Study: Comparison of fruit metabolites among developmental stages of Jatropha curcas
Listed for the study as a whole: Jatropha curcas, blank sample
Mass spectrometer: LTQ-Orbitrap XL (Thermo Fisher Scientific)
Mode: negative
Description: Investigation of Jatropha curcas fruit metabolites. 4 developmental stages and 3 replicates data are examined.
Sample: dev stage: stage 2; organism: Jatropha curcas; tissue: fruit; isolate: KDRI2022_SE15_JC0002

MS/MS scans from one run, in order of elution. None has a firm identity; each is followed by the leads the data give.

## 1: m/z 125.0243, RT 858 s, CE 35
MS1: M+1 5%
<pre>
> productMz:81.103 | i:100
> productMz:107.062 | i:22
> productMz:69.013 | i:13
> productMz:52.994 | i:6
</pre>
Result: Best ion formula, uncertain: C6H5O3-. Some main peaks are unassigned, so the spectrum may be mixed.

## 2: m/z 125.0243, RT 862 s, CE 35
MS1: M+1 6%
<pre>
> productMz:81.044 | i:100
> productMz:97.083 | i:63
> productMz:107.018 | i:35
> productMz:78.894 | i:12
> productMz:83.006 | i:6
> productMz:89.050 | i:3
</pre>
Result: Best ion formula, uncertain: C6H5O3-. A better scan would help confirm this. Some main peaks are unassigned, so the spectrum may be mixed.

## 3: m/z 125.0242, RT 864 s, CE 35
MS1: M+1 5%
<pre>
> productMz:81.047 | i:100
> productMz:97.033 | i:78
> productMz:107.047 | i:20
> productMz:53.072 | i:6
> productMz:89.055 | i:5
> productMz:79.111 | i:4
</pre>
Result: Best ion formula, uncertain: C6H5O3-. A better scan would help confirm this. Some main peaks are unassigned, so the spectrum may be mixed.

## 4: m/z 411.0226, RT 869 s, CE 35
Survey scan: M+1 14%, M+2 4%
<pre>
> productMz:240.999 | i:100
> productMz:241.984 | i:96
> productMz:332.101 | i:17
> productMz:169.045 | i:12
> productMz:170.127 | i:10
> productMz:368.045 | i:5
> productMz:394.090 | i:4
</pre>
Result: [M-H]- of C13H16O13S; probably O=C(O)c1cc(O)c(OC2OC(COS(=O)(=O)O)C(O)C(O)C2O)c(O)c1 or a near isomer.
Annotated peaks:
- 240.999 C9H5O8-

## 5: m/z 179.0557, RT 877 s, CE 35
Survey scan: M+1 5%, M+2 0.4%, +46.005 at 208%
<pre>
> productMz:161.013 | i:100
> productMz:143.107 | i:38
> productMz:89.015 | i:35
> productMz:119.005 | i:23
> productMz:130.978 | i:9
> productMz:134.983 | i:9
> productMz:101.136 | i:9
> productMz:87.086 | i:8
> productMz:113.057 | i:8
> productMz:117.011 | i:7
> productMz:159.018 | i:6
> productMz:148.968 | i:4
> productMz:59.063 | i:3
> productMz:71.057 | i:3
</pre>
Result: Best ion formula, uncertain: C6H11O6-. Another ion of the same compound would help confirm this. Some main peaks are unassigned, so the spectrum may be mixed.

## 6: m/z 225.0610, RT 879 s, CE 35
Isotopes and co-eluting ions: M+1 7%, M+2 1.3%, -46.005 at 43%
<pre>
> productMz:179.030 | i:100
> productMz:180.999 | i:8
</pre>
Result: Best ion formula, uncertain: C7H13O8-. A better scan would help confirm this. Some main peaks are unassigned, so the spectrum may be mixed.

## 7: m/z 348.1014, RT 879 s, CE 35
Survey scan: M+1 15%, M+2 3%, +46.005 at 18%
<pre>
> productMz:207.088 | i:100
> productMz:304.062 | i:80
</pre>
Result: Best ion formula, uncertain: C16H18N3O4S-. A better scan would help confirm this. Some main peaks are unassigned, so the spectrum may be mixed.

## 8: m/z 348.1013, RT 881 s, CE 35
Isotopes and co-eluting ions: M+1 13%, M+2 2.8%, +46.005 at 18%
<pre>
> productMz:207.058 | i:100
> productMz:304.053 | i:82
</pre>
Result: [M-H]- of C16H19N3O4S; a weak lead is Ampicillin, CC1(C)SC2C(NC(=O)C(N)c3ccccc3)C(=O)N2C1C(=O)O or something close to it.
Structure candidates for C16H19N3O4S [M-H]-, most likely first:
- Ampicillin, CC1(C)SC2C(NC(=O)C(N)c3ccccc3)C(=O)N2C1C(=O)O 49%
- Penicillin T, CC1(C)SC2C(NC(=O)Cc3ccc(N)cc3)C(=O)N2C1C(=O)O 5%
- not listed 46%

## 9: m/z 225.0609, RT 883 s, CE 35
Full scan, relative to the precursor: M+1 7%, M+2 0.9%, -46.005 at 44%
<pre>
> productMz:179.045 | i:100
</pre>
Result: Best ion formula, uncertain: C7H13O8-. A better scan would help confirm this. Some main peaks are unassigned, so the spectrum may be mixed.

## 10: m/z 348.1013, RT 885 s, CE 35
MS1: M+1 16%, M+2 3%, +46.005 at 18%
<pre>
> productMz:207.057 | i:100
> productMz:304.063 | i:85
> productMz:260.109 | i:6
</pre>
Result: [M-H]- of C16H19N3O4S; a weak lead is Ampicillin, CC1(C)SC2C(NC(=O)C(N)c3ccccc3)C(=O)N2C1C(=O)O or something close to it. A better scan would help confirm this.
Structure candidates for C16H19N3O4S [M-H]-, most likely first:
- Ampicillin, CC1(C)SC2C(NC(=O)C(N)c3ccccc3)C(=O)N2C1C(=O)O 68%
- Penicillin T, CC1(C)SC2C(NC(=O)Cc3ccc(N)cc3)C(=O)N2C1C(=O)O 3%
- not listed 29%
Annotated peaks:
- 304.063 C15H14NO4S-
- 207.057 C13H7N2O-

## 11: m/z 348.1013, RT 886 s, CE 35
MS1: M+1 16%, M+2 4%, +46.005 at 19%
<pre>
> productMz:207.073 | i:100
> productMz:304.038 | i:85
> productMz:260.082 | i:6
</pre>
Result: [M-H]- of C16H19N3O4S; a weak lead is Ampicillin, CC1(C)SC2C(NC(=O)C(N)c3ccccc3)C(=O)N2C1C(=O)O or something close to it. A better scan would help confirm this.
Structure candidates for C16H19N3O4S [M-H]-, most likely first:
- Ampicillin, CC1(C)SC2C(NC(=O)C(N)c3ccccc3)C(=O)N2C1C(=O)O 68%
- Penicillin T, CC1(C)SC2C(NC(=O)Cc3ccc(N)cc3)C(=O)N2C1C(=O)O 3%
- not listed 29%
Annotated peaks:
- 304.038 C13H10N3O4S-
- 260.082 C16H10N3O-

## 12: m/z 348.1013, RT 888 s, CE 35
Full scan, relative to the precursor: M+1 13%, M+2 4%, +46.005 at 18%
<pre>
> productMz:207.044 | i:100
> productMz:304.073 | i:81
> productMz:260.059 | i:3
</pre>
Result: [M-H]- of C16H19N3O4S; a weak lead is Ampicillin, CC1(C)SC2C(NC(=O)C(N)c3ccccc3)C(=O)N2C1C(=O)O or something close to it. A better scan would help confirm this.
Structure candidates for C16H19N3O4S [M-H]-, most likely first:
- Ampicillin, CC1(C)SC2C(NC(=O)C(N)c3ccccc3)C(=O)N2C1C(=O)O 54%
- Penicillin T, CC1(C)SC2C(NC(=O)Cc3ccc(N)cc3)C(=O)N2C1C(=O)O 3%
- not listed 43%
Annotated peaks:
- 304.073 C14H14N3O3S-

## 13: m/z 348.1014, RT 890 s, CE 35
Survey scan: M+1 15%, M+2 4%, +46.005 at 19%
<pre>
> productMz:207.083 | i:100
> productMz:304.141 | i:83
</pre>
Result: [M-H]- of C16H19N3O4S; a weak lead is Ampicillin, CC1(C)SC2C(NC(=O)C(N)c3ccccc3)C(=O)N2C1C(=O)O or something close to it. A better scan would help confirm this.
Structure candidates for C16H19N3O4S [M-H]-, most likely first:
- Ampicillin, CC1(C)SC2C(NC(=O)C(N)c3ccccc3)C(=O)N2C1C(=O)O 54%
- Penicillin T, CC1(C)SC2C(NC(=O)Cc3ccc(N)cc3)C(=O)N2C1C(=O)O 3%
- not listed 43%

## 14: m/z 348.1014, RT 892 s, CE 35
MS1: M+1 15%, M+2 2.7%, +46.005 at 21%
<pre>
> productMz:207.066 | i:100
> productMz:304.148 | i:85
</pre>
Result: [M-H]- of C16H19N3O4S; a weak lead is Ampicillin, CC1(C)SC2C(NC(=O)C(N)c3ccccc3)C(=O)N2C1C(=O)O or something close to it.
Structure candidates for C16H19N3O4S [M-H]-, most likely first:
- Ampicillin, CC1(C)SC2C(NC(=O)C(N)c3ccccc3)C(=O)N2C1C(=O)O 32%
- not listed 68%
Annotated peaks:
- 207.066 C11H11O4-

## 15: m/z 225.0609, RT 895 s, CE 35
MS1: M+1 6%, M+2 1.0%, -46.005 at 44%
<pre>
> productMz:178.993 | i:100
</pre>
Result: Best ion formula, uncertain: C7H13O8-. Some main peaks are unassigned, so the spectrum may be mixed.

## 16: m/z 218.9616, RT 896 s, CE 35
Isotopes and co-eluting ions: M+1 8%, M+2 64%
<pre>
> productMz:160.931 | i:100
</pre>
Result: The ion is C8H5Cl2O3-. A better scan would help confirm this. Some main peaks are unassigned, so the spectrum may be mixed.

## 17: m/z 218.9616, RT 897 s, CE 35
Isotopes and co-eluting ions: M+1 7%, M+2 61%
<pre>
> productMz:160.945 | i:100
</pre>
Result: Reads as inorganic or metal-containing ion.

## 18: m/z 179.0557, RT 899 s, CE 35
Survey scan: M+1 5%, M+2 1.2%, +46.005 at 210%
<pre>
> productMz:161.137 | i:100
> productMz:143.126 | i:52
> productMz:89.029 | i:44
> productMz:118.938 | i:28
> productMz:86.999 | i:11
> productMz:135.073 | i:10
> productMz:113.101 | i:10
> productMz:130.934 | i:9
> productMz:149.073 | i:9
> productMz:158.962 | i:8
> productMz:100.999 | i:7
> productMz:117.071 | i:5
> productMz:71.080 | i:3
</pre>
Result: Best ion formula, uncertain: C6H11O6-. A better scan would help confirm this. Some main peaks are unassigned, so the spectrum may be mixed.

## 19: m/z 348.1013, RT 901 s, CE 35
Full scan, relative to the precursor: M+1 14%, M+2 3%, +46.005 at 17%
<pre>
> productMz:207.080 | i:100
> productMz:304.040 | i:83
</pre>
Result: Best ion formula, uncertain: C16H18N3O4S-. A better scan would help confirm this.
